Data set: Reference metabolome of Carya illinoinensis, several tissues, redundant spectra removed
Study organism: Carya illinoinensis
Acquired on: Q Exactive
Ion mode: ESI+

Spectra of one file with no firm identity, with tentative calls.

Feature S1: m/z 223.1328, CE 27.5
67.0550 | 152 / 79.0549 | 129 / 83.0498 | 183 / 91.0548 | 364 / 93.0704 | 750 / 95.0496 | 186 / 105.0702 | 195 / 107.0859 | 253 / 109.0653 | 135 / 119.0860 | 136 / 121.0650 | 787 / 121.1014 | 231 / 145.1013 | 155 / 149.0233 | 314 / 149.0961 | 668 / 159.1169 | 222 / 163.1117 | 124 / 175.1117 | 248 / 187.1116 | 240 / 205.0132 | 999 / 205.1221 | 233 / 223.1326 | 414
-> Composition C13H19O3+; not identified further. (p = 1.00).
Peaks:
  67.0550 C5H7+
  79.0549 C6H7+
  83.0498 C5H7O+
  91.0548 C7H7+
  93.0704 C7H9+
  95.0496 C6H7O+
  105.0702 C8H9+
  107.0859 C8H11+
  109.0653 C7H9O+
  119.0860 C9H11+
  121.0650 C8H9O+
  121.1014 C9H13+
  145.1013 C11H13+ loss of C2H6O3
  149.0961 C10H13O+ loss of C3H6O2
  159.1169 C12H15+ loss of CH2O2 + H2O
  163.1117 C11H15O+ loss of C2H4O2
  175.1117 C12H15O+ loss of CH4O2
  187.1116 C13H15O+ loss of 2 H2O
  205.1221 C13H17O2+ loss of H2O
  223.1326 C13H19O3+ precursor

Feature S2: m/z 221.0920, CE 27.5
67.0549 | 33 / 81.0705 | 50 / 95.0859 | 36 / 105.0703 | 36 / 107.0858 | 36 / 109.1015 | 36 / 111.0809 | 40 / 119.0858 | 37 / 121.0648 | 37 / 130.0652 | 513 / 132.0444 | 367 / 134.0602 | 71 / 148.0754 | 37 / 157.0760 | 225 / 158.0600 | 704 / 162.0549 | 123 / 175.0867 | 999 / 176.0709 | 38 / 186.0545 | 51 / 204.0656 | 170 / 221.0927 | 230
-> [M+H]+ of C11H12N2O3; best candidate, uncertain: Oxindolylalanine, NC(CC1C(=O)Nc2ccccc21)C(=O)O. (p = 0.61).
Candidates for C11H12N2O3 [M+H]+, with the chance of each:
  Oxindolylalanine, NC(CC1C(=O)Nc2ccccc21)C(=O)O 61%
  O=C(O)C1CC2c3ccccc3NOC2N1 4%
  2-(3-amino-2-oxo-3,4-dihydro-1H-quinolin-4-yl)acetic acid, NC1C(=O)Nc2ccccc2C1CC(=O)O 4%
  O=C(O)C1CC2(O)c3ccccc3NC2N1 3%
  none of these 28%
Peaks:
  81.0705 C6H9+
  111.0809 C7H11O+
  130.0652 C9H8N+ loss of C2H5NO3
  132.0444 C8H6NO+ loss of C3H7NO2
  134.0602 C8H8NO+ loss of C3H5NO2
  157.0760 C10H9N2+ loss of CH2O2 + H2O
  158.0600 C10H8NO+ loss of CH5NO2
  162.0549 C9H8NO2+ loss of C2H5NO
  175.0867 C10H11N2O+ loss of CH2O2
  186.0545 C11H8NO2+ loss of H2O + NH3
  204.0656 C11H10NO3+ loss of NH3
  221.0927 C11H13N2O3+ precursor

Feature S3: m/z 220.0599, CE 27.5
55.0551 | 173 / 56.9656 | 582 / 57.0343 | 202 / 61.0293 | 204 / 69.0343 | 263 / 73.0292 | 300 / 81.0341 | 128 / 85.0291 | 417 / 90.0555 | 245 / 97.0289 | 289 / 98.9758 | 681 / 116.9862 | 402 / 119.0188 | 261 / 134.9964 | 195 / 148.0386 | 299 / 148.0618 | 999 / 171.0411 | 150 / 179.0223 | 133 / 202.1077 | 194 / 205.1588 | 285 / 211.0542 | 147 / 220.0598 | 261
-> Small ions: 97.0289 C5H5O2+, 90.0555 C3H8NO2+. No confident formula. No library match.

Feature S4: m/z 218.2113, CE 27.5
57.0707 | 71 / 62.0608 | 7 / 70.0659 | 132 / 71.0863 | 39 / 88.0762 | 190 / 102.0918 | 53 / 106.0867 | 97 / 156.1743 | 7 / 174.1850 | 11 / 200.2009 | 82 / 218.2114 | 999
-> [M+H]+ of C12H27NO2; best candidate, uncertain: 2-[2-hydroxyethyl(octyl)amino]ethanol, CCCCCCCCN(CCO)CCO. Class: Organonitrogen compounds. (p = 0.60).
Candidates, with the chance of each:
  2-[2-hydroxyethyl(octyl)amino]ethanol, CCCCCCCCN(CCO)CCO as [M+H]+ 60%
  Dodecanoic acid, CCCCCCCCCCCC(=O)O as [M+NH4]+ 7%
  none of these 33%
Peaks:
  57.0707 C4H9+
  70.0659 C4H8N+
  71.0863 C5H11+
  88.0762 C4H10NO+
  102.0918 C5H12NO+
  106.0867 C4H12NO2+
  174.1850 C10H24NO+ loss of C2H4O
  200.2009 C12H26NO+ loss of H2O
  218.2114 C12H28NO2+ precursor

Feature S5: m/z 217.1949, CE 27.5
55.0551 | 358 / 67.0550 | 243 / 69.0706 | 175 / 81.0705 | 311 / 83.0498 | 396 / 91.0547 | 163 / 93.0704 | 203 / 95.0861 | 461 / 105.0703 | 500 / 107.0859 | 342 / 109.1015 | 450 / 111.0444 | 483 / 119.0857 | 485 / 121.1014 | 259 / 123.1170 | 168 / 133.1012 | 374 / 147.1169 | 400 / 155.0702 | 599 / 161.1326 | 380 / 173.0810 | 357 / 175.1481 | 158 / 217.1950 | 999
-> Tentative composition C16H25+. (p = 0.89).
Peaks:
  55.0551 C4H7+
  67.0550 C5H7+
  69.0706 C5H9+
  81.0705 C6H9+
  91.0547 C7H7+
  93.0704 C7H9+
  95.0861 C7H11+
  105.0703 C8H9+
  107.0859 C8H11+
  109.1015 C8H13+
  119.0857 C9H11+ loss of C7H14
  121.1014 C9H13+ loss of C7H12
  123.1170 C9H15+ loss of C7H10
  133.1012 C10H13+ loss of C6H12
  147.1169 C11H15+ loss of C5H10
  161.1326 C12H17+ loss of C4H8
  175.1481 C13H19+ loss of C3H6
  217.1950 C16H25+ precursor

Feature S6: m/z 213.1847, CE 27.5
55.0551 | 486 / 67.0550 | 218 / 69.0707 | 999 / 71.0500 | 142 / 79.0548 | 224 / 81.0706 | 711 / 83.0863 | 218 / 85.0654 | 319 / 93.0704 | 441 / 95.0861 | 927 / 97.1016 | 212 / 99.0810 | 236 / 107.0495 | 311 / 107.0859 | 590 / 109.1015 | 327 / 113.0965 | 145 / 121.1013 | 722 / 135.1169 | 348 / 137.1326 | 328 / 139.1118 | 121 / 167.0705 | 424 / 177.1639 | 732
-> Ion C13H25O2+, likely [M+H]+ of C13H24O2; structure open. (p = 0.89).
Peaks:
  55.0551 C4H7+
  67.0550 C5H7+
  69.0707 C5H9+
  71.0500 C4H7O+
  79.0548 C6H7+
  81.0706 C6H9+
  83.0863 C6H11+
  85.0654 C5H9O+
  93.0704 C7H9+
  95.0861 C7H11+
  97.1016 C7H13+
  99.0810 C6H11O+
  107.0859 C8H11+
  109.1015 C8H13+
  113.0965 C7H13O+
  135.1169 C10H15+ loss of C3H10O2
  137.1326 C10H17+ loss of C3H8O2
  139.1118 C9H15O+ loss of C4H10O
  177.1639 C13H21+ loss of 2 H2O

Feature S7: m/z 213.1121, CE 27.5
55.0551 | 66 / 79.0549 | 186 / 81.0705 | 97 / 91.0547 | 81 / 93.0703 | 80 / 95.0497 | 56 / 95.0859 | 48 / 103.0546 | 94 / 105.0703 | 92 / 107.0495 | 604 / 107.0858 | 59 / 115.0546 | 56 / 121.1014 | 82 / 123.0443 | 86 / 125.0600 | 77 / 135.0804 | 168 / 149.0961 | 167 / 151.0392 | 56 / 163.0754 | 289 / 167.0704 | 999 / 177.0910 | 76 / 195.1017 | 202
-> [M+H]+ of C11H16O4; best candidate, uncertain: 4-(3-hydroxypropyl)-2,6-dimethoxyphenol, COc1cc(CCCO)cc(OC)c1O. Class: Phenols. (p = 0.64).
Candidates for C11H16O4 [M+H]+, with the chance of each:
  4-(3-hydroxypropyl)-2,6-dimethoxyphenol, COc1cc(CCCO)cc(OC)c1O 64%
  none of these 36%
Peaks:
  55.0551 C4H7+
  79.0549 C6H7+
  81.0705 C6H9+
  91.0547 C7H7+
  93.0703 C7H9+
  95.0497 C6H7O+
  95.0859 C7H11+
  103.0546 C8H7+
  105.0703 C8H9+
  107.0495 C7H7O+
  107.0858 C8H11+
  115.0546 C9H7+ loss of C2H10O4
  121.1014 C9H13+ loss of C2H4O4
  123.0443 C7H7O2+ loss of C4H10O2
  125.0600 C7H9O2+ loss of C4H8O2
  135.0804 C9H11O+ loss of C2H6O3
  149.0961 C10H13O+ loss of CH2O2 + H2O
  151.0392 C8H7O3+ loss of C3H10O
  163.0754 C10H11O2+ loss of CH6O2
  167.0704 C9H11O3+ loss of C2H6O
  177.0910 C11H13O2+ loss of 2 H2O
  195.1017 C11H15O3+ loss of H2O

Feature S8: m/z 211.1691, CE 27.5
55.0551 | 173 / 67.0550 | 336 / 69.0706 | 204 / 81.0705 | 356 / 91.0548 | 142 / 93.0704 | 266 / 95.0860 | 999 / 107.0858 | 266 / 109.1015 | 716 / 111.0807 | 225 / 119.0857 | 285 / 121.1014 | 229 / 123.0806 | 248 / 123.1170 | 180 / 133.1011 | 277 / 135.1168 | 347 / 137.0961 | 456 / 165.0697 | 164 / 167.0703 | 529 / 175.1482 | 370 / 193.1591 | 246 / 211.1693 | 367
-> Ion C13H23O2+, likely [M+H]+ of C13H22O2; structure open. (p = 0.79).
Peaks:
  55.0551 C4H7+
  67.0550 C5H7+
  69.0706 C5H9+
  81.0705 C6H9+
  91.0548 C7H7+
  93.0704 C7H9+
  95.0860 C7H11+
  107.0858 C8H11+
  109.1015 C8H13+
  111.0807 C7H11O+
  121.1014 C9H13+ loss of C4H10O2
  123.0806 C8H11O+ loss of C5H12O
  123.1170 C9H15+ loss of C4H8O2
  133.1011 C10H13+ loss of C3H10O2
  135.1168 C10H15+ loss of C3H8O2
  137.0961 C9H13O+ loss of C4H10O
  175.1482 C13H19+ loss of 2 H2O
  193.1591 C13H21O+ loss of H2O
  211.1693 C13H23O2+ precursor

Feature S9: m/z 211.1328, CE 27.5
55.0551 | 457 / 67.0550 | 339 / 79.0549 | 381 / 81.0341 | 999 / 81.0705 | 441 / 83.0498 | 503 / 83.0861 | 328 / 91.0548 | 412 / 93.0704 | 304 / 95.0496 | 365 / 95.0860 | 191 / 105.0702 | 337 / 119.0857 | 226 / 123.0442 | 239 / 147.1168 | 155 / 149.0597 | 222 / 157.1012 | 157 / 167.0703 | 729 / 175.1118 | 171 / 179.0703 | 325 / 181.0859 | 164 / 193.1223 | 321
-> Ion C12H19O3+, likely [M+H]+ of C12H18O3; structure open. (p = 0.77).
Peaks:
  55.0551 C4H7+
  67.0550 C5H7+
  79.0549 C6H7+
  81.0341 C5H5O+
  81.0705 C6H9+
  83.0498 C5H7O+
  83.0861 C6H11+
  91.0548 C7H7+
  93.0704 C7H9+
  95.0496 C6H7O+
  95.0860 C7H11+
  105.0702 C8H9+
  119.0857 C9H11+ loss of C3H8O3
  123.0442 C7H7O2+ loss of C5H12O
  147.1168 C11H15+ loss of CH2O2 + H2O
  149.0597 C9H9O2+ loss of C3H10O
  157.1012 C12H13+ loss of 3 H2O
  167.0703 C9H11O3+ loss of C3H8
  175.1118 C12H15O+ loss of 2 H2O
  181.0859 C10H13O3+ loss of C2H6
  193.1223 C12H17O2+ loss of H2O

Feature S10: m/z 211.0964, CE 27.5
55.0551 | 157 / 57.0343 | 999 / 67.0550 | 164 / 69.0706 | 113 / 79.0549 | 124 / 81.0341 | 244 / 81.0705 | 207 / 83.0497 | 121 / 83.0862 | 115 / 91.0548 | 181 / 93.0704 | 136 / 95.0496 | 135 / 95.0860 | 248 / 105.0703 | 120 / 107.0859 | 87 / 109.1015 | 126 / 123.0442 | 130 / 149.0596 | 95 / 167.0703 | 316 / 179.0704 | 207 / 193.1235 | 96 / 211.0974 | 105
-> Ion C11H15O4+, likely [M+H]+ of C11H14O4; structure open. (p = 0.81).
Peaks:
  55.0551 C4H7+
  57.0343 C3H5O+
  67.0550 C5H7+
  69.0706 C5H9+
  79.0549 C6H7+
  81.0341 C5H5O+
  81.0705 C6H9+
  83.0497 C5H7O+
  83.0862 C6H11+
  91.0548 C7H7+
  93.0704 C7H9+
  95.0496 C6H7O+
  95.0860 C7H11+
  105.0703 C8H9+
  107.0859 C8H11+
  109.1015 C8H13+
  123.0442 C7H7O2+ loss of C4H8O2
  149.0596 C9H9O2+ loss of C2H6O2
  167.0703 C9H11O3+ loss of C2H4O
  179.0704 C10H11O3+ loss of CH4O
  211.0974 C11H15O4+ precursor

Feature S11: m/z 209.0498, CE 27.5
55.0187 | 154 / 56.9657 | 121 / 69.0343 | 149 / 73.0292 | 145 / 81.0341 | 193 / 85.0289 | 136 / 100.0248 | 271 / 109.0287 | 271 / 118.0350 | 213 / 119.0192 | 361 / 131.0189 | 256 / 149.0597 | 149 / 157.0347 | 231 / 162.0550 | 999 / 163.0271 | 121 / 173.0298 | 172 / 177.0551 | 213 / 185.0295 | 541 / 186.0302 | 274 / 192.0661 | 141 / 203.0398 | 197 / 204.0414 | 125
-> Losses from the precursor: 2 H2O to 173.0298. Small ions: 85.0289 C4H5O2+. No confident formula. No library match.

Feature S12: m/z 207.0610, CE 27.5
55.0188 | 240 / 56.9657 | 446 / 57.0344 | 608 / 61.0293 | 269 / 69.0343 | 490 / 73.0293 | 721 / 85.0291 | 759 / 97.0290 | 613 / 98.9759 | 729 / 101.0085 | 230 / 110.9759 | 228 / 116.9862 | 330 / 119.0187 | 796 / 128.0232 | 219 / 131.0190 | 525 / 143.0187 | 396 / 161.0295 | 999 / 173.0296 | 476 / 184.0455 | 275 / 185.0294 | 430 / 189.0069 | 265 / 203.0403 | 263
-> No confident formula. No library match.

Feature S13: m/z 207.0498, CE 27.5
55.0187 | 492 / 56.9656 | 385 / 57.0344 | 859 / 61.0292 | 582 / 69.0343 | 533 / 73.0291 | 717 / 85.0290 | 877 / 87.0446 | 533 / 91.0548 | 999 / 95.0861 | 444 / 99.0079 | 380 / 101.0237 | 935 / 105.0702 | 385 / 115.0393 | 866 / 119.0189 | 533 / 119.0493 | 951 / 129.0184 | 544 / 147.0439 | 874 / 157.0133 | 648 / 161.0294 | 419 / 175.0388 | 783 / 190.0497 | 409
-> Tentative composition C7H11O7+. (p = 0.80).
Peaks:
  55.0187 C3H3O+
  57.0344 C3H5O+
  61.0292 C2H5O2+
  69.0343 C4H5O+
  73.0291 C3H5O2+
  85.0290 C4H5O2+
  87.0446 C4H7O2+
  99.0079 C4H3O3+
  101.0237 C4H5O3+
  115.0393 C5H7O3+ loss of C2H4O4
  129.0184 C5H5O4+ loss of C2H6O3
  157.0133 C6H5O5+ loss of CH6O2

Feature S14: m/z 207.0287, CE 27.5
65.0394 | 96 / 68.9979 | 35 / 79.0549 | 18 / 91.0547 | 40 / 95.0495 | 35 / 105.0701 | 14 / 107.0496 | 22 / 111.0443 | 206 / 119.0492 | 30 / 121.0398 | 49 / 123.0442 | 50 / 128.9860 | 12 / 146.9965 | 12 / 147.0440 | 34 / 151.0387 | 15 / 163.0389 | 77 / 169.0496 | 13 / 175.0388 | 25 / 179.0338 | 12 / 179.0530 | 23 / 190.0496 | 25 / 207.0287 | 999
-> Ion C10H7O5+, likely [M+H]+ of C10H6O5; structure open.

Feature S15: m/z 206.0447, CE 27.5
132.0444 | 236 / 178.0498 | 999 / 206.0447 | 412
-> [M+H]+ of C10H7NO4; best candidate, uncertain: xanthurenic acid, O=C(O)c1cc(O)c2cccc(O)c2n1. Class: Quinolines and derivatives. (p = 0.52).
Candidates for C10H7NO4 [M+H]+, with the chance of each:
  xanthurenic acid, O=C(O)c1cc(O)c2cccc(O)c2n1 52%
  6-hydroxykynurenic acid, O=C(O)c1cc(=O)c2cc(O)ccc2[nH]1 4%
  none of these 44%
Peaks:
  132.0444 C8H6NO+ loss of C2H2O3
  178.0498 C9H8NO3+ loss of CO
  206.0447 C10H8NO4+ precursor

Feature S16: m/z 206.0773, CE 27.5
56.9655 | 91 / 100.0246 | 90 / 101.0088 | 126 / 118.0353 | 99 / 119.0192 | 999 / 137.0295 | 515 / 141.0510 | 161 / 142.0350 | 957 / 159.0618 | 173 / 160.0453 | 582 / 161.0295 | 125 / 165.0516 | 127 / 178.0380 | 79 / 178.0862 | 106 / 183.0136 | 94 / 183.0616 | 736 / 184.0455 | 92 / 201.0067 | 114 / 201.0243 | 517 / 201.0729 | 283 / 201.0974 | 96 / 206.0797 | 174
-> No confident formula. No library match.

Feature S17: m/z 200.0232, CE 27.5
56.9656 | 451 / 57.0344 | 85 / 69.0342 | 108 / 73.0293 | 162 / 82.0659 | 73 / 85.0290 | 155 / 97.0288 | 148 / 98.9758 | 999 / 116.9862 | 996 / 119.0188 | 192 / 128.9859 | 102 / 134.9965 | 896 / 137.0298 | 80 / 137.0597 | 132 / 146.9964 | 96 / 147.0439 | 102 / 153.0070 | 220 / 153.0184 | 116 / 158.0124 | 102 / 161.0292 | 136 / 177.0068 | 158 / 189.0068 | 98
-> Reads as calcium adduct ion (CaC6H10NO4+). (p = 0.69)

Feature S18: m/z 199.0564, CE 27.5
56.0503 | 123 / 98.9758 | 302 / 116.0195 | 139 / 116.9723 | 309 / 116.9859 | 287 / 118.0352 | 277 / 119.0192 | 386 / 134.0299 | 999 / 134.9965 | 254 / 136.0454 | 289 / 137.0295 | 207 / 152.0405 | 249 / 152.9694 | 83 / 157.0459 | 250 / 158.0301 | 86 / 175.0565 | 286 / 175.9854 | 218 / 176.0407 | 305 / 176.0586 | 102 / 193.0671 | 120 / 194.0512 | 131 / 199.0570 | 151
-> Losses from the precursor: C2H2O to 157.0459. No confident formula. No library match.

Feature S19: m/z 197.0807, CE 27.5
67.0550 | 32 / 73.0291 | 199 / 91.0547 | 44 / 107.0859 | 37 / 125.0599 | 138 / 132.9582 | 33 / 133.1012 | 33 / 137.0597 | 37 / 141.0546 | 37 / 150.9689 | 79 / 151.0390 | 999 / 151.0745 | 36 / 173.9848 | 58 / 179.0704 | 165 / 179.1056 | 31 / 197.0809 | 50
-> [M+H]+ of C10H12O4; best candidate, uncertain: beta-Hydroxypropiovanillone, COc1cc(C(=O)CCO)ccc1O. Class: Organooxygen compounds. (p = 0.62).
Candidates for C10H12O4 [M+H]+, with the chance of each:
  beta-Hydroxypropiovanillone, COc1cc(C(=O)CCO)ccc1O 62%
  none of these 38%
Peaks:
  73.0291 C3H5O2+
  91.0547 C7H7+
  125.0599 C7H9O2+ loss of C3H4O2
  151.0390 C8H7O3+ loss of C2H6O
  179.0704 C10H11O3+ loss of H2O
  197.0809 C10H13O4+ precursor

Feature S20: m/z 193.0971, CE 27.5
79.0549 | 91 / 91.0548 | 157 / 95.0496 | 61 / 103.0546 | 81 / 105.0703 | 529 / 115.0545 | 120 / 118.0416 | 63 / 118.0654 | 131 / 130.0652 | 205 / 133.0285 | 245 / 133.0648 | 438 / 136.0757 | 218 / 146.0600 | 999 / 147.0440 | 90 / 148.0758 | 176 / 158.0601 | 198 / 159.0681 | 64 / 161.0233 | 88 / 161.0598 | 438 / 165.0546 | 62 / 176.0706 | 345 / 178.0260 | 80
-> [M+H]+ of C10H12N2O2; best candidate, uncertain: 3-[2-(hydroxyamino)ethyl]-1H-indol-5-ol, ONCCc1c[nH]c2ccc(O)cc12. (p = 0.67).
Candidates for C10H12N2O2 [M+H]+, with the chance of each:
  3-[2-(hydroxyamino)ethyl]-1H-indol-5-ol, ONCCc1c[nH]c2ccc(O)cc12 67%
  3-(4-methoxyphenyl)prop-2-enehydrazide, COc1ccc(C=CC(=O)NN)cc1 5%
  none of these 28%
Peaks:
  79.0549 C6H7+
  91.0548 C7H7+
  95.0496 C6H7O+ loss of C4H6N2O
  103.0546 C8H7+ loss of C2H6N2O2
  105.0703 C8H9+ loss of C2H4N2O2
  115.0545 C9H7+ loss of CH6N2O2
  118.0654 C8H8N+ loss of C2H5NO2
  130.0652 C9H8N+ loss of CH5NO2
  133.0285 C8H5O2+ loss of C2H8N2
  133.0648 C9H9O+ loss of CH4N2O
  136.0757 C8H10NO+ loss of C2H3NO
  146.0600 C9H8NO+ loss of CH5NO
  147.0440 C9H7O2+ loss of CH6N2
  148.0758 C9H10NO+ loss of CH3NO
  158.0601 C10H8NO+ loss of H2O + NH3
  176.0706 C10H10NO2+ loss of NH3

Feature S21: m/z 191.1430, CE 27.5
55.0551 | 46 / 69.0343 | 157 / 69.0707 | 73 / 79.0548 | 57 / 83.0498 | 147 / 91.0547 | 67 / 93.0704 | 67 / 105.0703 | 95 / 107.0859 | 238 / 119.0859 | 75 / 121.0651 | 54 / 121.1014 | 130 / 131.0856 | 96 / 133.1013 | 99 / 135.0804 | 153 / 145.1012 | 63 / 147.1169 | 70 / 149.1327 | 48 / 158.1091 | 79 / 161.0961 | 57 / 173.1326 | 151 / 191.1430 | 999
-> Ion C13H19O+, likely [M+H]+ of C13H18O; structure open. Class: Organooxygen compounds. (p = 0.72).
Candidates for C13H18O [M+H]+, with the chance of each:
  4-[(E)-but-2-enylidene]-3,5,5-trimethylcyclohex-2-en-1-one, CC=CC=C1C(C)=CC(=O)CC1(C)C 28%
  Damascenone, CC=CC(=O)C1=C(C)C=CCC1(C)C 26%
  1,5,9-trimethylbicyclo[4.3.1]deca-4,8-dien-3-one, CC1=CC(=O)CC2(C)CC1CC=C2C 4%
  4,8,8a-trimethyl-1,4a,5,6-tetrahydronaphthalen-2-one, CC1=CC(=O)CC2(C)C(C)=CCCC12 4%
  5,5,7-trimethyl-3,4,4a,6-tetrahydronaphthalen-2-one, CC1=CC2=CC(=O)CCC2C(C)(C)C1 3%
  none of these 35%
Peaks:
  55.0551 C4H7+
  69.0343 C4H5O+
  69.0707 C5H9+
  79.0548 C6H7+
  83.0498 C5H7O+
  91.0547 C7H7+
  93.0704 C7H9+ loss of C6H10O
  105.0703 C8H9+ loss of C5H10O
  107.0859 C8H11+ loss of C5H8O
  119.0859 C9H11+ loss of C4H8O
  121.0651 C8H9O+ loss of C5H10
  121.1014 C9H13+ loss of C4H6O
  131.0856 C10H11+ loss of C3H8O
  133.1013 C10H13+ loss of C3H6O
  135.0804 C9H11O+ loss of C4H8
  145.1012 C11H13+ loss of C2H6O
  147.1169 C11H15+ loss of C2H4O
  149.1327 C11H17+ loss of C2H2O
  158.1091 C12H14+•
  161.0961 C11H13O+ loss of C2H6
  173.1326 C13H17+ loss of H2O
  191.1430 C13H19O+ precursor

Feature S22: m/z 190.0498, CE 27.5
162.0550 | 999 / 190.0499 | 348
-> [M+H]+ of C10H7NO3; best candidate, uncertain: Kynurenic acid, O=C(O)c1cc(=O)c2ccccc2[nH]1. (p = 0.65).
Candidates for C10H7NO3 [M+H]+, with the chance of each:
  Kynurenic acid, O=C(O)c1cc(=O)c2ccccc2[nH]1 65%
  8-hydroxy-2-quinolinecarboxylic acid, O=C(O)c1ccc2cccc(O)c2n1 5%
  none of these 30%
Peaks:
  162.0550 C9H8NO2+ loss of CO
  190.0499 C10H8NO3+ precursor
